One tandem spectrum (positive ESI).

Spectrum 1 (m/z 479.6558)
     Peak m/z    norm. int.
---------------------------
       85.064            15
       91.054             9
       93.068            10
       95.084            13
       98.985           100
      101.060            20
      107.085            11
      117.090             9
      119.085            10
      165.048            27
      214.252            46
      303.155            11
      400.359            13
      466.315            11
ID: Small ions: 119.085 C9H11+, 107.085 C8H11+, 101.060 C5H9O2+, 91.054 C7H7+. Retention time: 10.4 min.

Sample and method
Source given for the study: Water
Sample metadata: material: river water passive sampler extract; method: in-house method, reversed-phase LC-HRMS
